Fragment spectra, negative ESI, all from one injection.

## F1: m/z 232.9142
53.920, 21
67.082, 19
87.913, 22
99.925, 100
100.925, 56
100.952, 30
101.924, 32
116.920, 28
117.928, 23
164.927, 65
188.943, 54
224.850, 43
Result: Likely inorganic or metal-containing ion. The spectrum may be mixed. It comes off at 159 s. CE 40.

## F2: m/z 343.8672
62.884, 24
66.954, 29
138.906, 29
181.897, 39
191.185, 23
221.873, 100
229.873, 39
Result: Likely inorganic or metal-containing ion. The spectrum may be mixed. It comes off at 159 s. CE 40.

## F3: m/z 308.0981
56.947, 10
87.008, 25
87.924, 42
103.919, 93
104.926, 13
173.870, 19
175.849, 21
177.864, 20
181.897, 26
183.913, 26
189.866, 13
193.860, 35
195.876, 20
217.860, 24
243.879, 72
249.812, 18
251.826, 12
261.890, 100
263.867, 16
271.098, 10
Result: Best ion formula, uncertain: C11H18NO9-. This spectrum alone may not be enough to confirm it. Much of the strong signal is not assigned to this ion. The spectrum may be mixed. It comes off at 157 s. CE 40.

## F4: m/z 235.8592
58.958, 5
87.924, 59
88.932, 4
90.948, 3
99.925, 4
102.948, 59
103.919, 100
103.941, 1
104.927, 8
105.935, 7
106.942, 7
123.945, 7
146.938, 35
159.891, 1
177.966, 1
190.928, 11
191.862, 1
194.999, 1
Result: Likely inorganic or metal-containing ion. The spectrum may be mixed. It comes off at 159 s. CE 40.

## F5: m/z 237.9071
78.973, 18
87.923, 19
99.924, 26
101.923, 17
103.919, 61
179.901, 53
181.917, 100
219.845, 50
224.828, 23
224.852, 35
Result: Likely inorganic or metal-containing ion. The spectrum may be mixed. It comes off at 158 s. CE 40.

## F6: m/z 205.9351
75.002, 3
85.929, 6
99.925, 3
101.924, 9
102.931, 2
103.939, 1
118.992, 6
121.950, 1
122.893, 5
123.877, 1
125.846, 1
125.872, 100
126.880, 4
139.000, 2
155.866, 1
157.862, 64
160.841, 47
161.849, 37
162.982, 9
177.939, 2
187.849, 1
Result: Likely inorganic or metal-containing ion. The spectrum may be mixed. It comes off at 158 s. CE 40.

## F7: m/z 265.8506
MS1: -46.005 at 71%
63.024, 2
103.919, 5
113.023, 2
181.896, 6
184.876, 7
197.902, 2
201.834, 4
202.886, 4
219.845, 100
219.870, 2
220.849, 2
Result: Likely inorganic or metal-containing ion. It comes off at 159 s. CE 40.

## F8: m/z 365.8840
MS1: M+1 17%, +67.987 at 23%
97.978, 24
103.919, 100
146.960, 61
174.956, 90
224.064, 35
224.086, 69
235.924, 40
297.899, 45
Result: Likely inorganic or metal-containing ion. It comes off at 157 s. CE 40.

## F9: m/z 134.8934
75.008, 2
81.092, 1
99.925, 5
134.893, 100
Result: Likely inorganic or metal-containing ion. A better scan would help confirm this. The spectrum may be mixed. It comes off at 157 s. CE 40.

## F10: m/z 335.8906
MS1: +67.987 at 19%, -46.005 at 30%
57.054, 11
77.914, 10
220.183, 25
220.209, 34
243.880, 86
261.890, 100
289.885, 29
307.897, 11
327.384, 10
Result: Likely inorganic or metal-containing ion. It comes off at 160 s. CE 40.

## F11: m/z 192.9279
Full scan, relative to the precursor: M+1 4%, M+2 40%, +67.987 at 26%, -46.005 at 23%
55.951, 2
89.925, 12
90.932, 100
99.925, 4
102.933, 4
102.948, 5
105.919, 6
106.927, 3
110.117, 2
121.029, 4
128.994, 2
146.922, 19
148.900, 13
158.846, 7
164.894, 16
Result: Likely inorganic or metal-containing ion. It comes off at 160 s. CE 40.

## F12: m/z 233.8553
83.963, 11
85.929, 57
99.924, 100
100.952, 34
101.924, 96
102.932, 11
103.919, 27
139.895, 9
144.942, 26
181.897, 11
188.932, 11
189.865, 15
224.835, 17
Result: Likely inorganic or metal-containing ion. The spectrum may be mixed. It comes off at 158 s. CE 40.

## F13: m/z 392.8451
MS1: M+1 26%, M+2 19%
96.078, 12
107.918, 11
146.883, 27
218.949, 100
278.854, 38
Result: Likely inorganic or metal-containing ion. It comes off at 157 s. CE 40.

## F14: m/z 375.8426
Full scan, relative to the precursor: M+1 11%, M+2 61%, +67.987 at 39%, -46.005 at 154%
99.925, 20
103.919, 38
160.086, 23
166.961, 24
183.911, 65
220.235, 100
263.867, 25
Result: Likely inorganic or metal-containing ion. It comes off at 159 s. CE 40.

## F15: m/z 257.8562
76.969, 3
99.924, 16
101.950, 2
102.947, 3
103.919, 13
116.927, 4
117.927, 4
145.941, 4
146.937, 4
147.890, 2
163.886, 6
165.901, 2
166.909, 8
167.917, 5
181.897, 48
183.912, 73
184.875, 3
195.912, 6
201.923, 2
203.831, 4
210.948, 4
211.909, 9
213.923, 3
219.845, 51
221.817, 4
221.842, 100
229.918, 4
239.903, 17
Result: Likely inorganic or metal-containing ion. The spectrum may be mixed. It comes off at 158 s. CE 40.

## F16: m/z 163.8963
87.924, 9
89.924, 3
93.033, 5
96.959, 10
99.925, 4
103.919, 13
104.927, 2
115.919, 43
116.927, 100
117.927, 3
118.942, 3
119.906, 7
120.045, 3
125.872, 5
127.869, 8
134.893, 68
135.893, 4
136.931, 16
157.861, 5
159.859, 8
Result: Likely inorganic or metal-containing ion. It comes off at 158 s. CE 40.

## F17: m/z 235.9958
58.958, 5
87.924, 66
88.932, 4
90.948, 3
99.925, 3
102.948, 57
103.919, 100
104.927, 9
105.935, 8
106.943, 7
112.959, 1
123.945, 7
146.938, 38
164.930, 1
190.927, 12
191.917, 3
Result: Likely inorganic or metal-containing ion. The spectrum may be mixed. It comes off at 159 s. CE 40.

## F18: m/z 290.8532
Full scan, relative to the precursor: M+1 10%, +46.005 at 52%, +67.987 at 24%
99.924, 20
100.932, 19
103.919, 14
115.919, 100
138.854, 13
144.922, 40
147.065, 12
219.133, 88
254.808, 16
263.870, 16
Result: Likely inorganic or metal-containing ion. It comes off at 157 s. CE 40.

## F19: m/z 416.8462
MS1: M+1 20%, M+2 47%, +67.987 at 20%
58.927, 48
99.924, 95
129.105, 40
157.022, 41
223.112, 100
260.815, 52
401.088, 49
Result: Likely inorganic or metal-containing ion. A better scan would help confirm this. It comes off at 157 s. CE 40.

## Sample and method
Organism or sample type: Edwardsiella tarda
Mass spectrometer: Agilent 6470A
Preparation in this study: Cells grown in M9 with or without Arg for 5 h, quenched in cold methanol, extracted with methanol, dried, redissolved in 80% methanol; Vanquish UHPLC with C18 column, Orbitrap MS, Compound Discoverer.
Medium: M9 minimal medium
Treatment: control (no arginine)
Time: 5 h
Material: Bacterial cells
Strain: ATCC 15947
Dataset: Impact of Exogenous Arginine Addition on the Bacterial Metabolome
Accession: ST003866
